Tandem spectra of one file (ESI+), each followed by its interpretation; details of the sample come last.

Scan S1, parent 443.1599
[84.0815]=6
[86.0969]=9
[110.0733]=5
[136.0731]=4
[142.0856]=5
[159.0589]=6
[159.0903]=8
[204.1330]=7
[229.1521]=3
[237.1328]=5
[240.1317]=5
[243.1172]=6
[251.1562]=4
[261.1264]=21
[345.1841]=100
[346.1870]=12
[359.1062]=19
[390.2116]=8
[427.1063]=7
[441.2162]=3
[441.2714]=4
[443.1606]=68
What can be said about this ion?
Ion C16H32N2O8PS+, likely [M+H]+ of C16H31N2O8PS; structure open. Class: Carboxylic acids and derivatives. tR 169 s.
Structure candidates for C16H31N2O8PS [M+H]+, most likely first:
- CCCCC(=O)SCCNC(=O)CCNC(=O)C(O)C(C)(C)COP(=O)(O)O (in silico) 0.13
- CC(C)CC(=O)SCCNC(=O)CCNC(=O)C(O)C(C)(C)COP(=O)(O)O (in silico) 0.06
- something else 0.81
Peak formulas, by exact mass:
- 443.1606 C16H32N2O8PS+ precursor
- 345.1841 C16H29N2O4S+ (H3PO4 lost)
- 159.0589 C6H11N2OS+
- 142.0856 C7H12NO2+
- 86.0969 C5H12N+
- 84.0815 C5H10N+

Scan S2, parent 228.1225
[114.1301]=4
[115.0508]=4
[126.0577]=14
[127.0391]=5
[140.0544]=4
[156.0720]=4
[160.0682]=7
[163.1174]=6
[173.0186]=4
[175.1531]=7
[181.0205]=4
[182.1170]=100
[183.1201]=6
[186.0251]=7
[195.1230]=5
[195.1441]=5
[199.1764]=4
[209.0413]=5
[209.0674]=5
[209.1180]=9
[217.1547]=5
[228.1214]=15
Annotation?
Tentative composition C11H18NO4+. Class: Carboxylic acids and derivatives. tR 171 s.
Peak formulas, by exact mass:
- 228.1214 C11H18NO4+ precursor
- 182.1170 C10H16NO2+ (CH2O2 lost)
- 127.0391 C6H7O3+ (C5H11NO lost)

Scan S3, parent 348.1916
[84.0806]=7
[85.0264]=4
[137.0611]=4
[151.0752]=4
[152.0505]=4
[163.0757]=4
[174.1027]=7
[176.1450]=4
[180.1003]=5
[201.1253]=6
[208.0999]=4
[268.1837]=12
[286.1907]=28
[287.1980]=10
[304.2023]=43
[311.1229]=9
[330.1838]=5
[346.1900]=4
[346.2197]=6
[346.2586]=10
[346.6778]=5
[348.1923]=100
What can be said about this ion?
Tentative composition C18H26N3O4+. tR 171 s.
Peak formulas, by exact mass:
- 348.1923 C18H26N3O4+ precursor
- 330.1838 C18H24N3O3+ (H2O lost)
- 304.2023 C17H26N3O2+ (CO2 lost)
- 287.1980 C17H25N3O+•
- 286.1907 C17H24N3O+ (CH2O3 lost)
- 201.1253 C12H15N3+•
- 174.1027 C10H12N3+ (C8H14O4 lost)
- 163.0757 C10H11O2+ (C8H15N3O2 lost)
- 152.0505 C11H6N+ (C7H20N2O4 lost)
- 151.0752 C9H11O2+ (C9H15N3O2 lost)
- 84.0806 C5H10N+

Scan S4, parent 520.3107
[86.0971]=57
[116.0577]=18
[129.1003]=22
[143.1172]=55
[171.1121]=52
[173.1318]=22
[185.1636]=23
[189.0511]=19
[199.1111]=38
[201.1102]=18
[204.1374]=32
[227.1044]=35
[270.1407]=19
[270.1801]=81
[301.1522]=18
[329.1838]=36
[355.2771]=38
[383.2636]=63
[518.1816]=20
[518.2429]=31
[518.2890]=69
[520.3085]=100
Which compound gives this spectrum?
Low-mass fragments fit 86.0971 C5H12N+. Possible markers: 86.0971 (leucine or isoleucine immonium). No formula scored well. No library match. tR 172 s.

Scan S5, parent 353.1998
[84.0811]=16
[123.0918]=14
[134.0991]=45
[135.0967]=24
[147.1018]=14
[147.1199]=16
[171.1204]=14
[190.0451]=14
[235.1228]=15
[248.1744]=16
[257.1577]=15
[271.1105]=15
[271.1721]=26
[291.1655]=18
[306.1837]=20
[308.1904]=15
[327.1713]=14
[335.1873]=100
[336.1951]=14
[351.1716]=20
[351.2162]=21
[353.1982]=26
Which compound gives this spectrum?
Losses from the precursor: H2O to 335.1873. Low-mass fragments fit 123.0918 C7H11N2+, 84.0811 C5H10N+. Possible markers: 84.0811 (lysine or pipecolate immonium). No formula scored well. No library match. tR 172 s.

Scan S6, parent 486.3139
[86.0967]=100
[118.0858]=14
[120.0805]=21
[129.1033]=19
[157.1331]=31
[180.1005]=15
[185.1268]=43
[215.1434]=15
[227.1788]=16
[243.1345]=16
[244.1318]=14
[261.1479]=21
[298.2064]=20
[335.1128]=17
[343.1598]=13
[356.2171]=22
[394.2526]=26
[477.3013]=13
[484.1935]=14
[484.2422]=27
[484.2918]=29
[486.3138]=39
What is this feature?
Low-mass fragments fit 129.1033 C6H13N2O+, 120.0805 C8H10N+, 118.0858 C5H12NO2+, 86.0967 C5H12N+. Possible markers: 120.0805 (phenylalanine immonium), 86.0967 (leucine or isoleucine immonium). No formula scored well. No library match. tR 174 s.

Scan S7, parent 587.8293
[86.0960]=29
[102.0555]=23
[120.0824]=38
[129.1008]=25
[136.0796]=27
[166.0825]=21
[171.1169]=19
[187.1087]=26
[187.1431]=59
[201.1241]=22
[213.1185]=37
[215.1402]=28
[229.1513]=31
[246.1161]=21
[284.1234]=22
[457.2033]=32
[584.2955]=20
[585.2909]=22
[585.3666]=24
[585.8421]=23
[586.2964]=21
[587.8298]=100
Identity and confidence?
Low-mass fragments fit 171.1169 C13H15+, 102.0555 C4H8NO2+, 86.0960 C5H12N+. Possible markers: 86.0960 (leucine or isoleucine immonium). No formula scored well. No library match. tR 174 s.

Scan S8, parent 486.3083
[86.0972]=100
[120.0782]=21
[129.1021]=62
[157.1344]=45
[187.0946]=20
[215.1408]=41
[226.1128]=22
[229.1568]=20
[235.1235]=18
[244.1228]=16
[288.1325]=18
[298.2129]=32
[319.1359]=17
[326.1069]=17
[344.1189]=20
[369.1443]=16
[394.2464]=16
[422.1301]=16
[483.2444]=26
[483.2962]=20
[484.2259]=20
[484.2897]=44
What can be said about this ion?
Low-mass fragments fit 157.1344 C8H17N2O+, 86.0972 C5H12N+. Possible markers: 86.0972 (leucine or isoleucine immonium). No formula scored well. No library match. tR 175 s.

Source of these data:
Species: Mus musculus
Mass spectrometer: maXis
Study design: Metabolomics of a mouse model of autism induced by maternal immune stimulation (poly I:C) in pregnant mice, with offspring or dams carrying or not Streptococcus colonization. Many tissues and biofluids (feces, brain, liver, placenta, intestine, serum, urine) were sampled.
Material: cecum
Dataset: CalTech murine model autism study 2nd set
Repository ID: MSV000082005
